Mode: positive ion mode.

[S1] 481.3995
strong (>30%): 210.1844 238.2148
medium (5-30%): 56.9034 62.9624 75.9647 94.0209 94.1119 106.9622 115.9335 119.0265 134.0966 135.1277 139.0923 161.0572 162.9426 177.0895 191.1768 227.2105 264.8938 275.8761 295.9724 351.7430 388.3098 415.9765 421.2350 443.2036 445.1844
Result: Composition C28H53N2O4+; not identified further. A better scan would help confirm this. Confidence 0.97. Elutes at 566 s.
Peak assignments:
  m/z 134.0966 C9H12N+
  m/z 177.0895 C11H13O2+
  m/z 210.1844 C13H24NO+
  m/z 227.2105 C13H27N2O+
  m/z 238.2148 C15H28NO+

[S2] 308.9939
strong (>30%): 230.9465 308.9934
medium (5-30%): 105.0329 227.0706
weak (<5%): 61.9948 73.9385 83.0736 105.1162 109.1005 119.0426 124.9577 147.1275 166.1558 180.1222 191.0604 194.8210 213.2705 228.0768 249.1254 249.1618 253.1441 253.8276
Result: Losses from the precursor: C6H6 to 230.9465. Candidate ion formulas, none certain: C14H14BrOS+ 0.16. Elutes at 572 s.

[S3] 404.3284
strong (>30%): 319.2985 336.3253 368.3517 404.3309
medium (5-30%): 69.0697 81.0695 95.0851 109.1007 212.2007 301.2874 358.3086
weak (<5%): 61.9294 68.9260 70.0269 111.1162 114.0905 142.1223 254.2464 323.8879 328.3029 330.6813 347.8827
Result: Losses from the precursor: HCl to 368.3517. By mass alone: 142.1223 C8H16NO+, 114.0905 C6H12NO+, 111.1162 C8H15+, 109.1007 C8H13+, 95.0851 C7H11+, 81.0695 C6H9+, 69.0697 C5H9+. Elutes at 679 s.

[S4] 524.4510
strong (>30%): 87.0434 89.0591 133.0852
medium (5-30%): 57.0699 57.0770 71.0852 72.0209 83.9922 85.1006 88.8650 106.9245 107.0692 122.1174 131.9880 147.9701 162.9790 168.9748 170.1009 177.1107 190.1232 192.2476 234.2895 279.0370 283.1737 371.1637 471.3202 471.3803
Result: C28H62NO7+; most likely C28H58O7 as [M+NH4]+. No structure assigned. Likely class: Organooxygen compounds. Confidence 0.75. Elutes at 685 s.
Ranked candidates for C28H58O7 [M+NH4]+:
  48% CCCCCCCCCCCCCCCCOCCOCCOCCOCCOCCOCCO
  4% CCCCCCCCOCCOCCOCCOCCOCCOCCOCCCCCCCC
  3% CC(C)(C)OCCCCCCCCCCCCCCOCCOCCOCCOCCOCCO
  45% other
Peak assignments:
  m/z 57.0699 C4H9+
  m/z 71.0852 C5H11+
  m/z 85.1006 C6H13+
  m/z 87.0434 C4H7O2+
  m/z 107.0692 C4H11O3+
  m/z 283.1737 C12H27O7+

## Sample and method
Source given for the study: environmental samples
Acquired on: Q Exactive
Study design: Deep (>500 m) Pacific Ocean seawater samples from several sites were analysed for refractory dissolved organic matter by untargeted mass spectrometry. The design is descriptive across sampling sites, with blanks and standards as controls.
Material: deep seawater dissolved organic matter
Setting: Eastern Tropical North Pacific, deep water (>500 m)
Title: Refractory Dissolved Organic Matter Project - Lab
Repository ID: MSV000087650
